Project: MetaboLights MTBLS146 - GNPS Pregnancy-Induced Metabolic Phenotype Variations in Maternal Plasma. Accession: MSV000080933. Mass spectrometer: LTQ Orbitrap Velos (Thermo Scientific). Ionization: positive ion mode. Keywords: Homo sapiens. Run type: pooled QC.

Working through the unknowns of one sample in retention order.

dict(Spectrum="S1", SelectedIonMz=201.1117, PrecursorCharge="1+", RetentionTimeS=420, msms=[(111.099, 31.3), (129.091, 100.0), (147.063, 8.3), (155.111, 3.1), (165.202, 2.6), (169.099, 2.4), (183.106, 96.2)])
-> Best ion formula, uncertain: C10H17O4+. This scan alone may not settle the call. Much of the strong signal is not assigned to this ion.

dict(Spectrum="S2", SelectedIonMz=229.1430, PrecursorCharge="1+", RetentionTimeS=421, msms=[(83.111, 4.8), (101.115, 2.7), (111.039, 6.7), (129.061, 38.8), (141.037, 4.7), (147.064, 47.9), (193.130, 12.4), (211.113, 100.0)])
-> Composition C12H21O4+; not identified further. This scan alone may not settle the call. Much of the strong signal is not assigned to this ion.

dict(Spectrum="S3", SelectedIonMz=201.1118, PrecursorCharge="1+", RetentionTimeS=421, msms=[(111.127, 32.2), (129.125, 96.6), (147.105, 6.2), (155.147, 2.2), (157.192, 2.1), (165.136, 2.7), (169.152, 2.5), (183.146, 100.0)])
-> Best ion formula, uncertain: C10H17O4+. This scan alone may not settle the call. Much of the strong signal is not assigned to this ion.

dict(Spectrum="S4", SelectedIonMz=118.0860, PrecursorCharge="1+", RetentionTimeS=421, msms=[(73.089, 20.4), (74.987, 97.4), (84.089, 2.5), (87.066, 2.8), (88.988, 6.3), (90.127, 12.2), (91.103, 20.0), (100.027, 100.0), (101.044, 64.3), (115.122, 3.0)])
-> Best ion formula, uncertain: C5H12NO2+. Much of the strong signal is not assigned to this ion.

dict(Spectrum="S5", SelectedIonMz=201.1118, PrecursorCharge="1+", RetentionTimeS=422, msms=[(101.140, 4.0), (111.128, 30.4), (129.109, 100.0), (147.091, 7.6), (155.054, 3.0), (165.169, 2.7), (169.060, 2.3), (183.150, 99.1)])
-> Best ion formula, uncertain: C10H17O4+. This scan alone may not settle the call. Much of the strong signal is not assigned to this ion.

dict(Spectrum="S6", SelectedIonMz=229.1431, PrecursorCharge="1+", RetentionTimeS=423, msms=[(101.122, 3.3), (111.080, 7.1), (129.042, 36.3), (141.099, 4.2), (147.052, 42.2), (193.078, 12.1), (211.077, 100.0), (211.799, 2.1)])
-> Best ion formula, uncertain: C12H21O4+. This scan alone may not settle the call. Much of the strong signal is not assigned to this ion.

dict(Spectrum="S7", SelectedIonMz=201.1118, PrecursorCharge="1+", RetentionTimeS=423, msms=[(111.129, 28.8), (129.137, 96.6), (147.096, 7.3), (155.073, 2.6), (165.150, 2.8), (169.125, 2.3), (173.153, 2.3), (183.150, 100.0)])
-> Best ion formula, uncertain: C10H17O4+. This scan alone may not settle the call. Much of the strong signal is not assigned to this ion.

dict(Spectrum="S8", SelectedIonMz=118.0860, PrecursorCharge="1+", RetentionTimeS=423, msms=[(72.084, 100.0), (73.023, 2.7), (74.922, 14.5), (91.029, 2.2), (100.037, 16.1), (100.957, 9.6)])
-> Composition C5H12NO2+; not identified further.
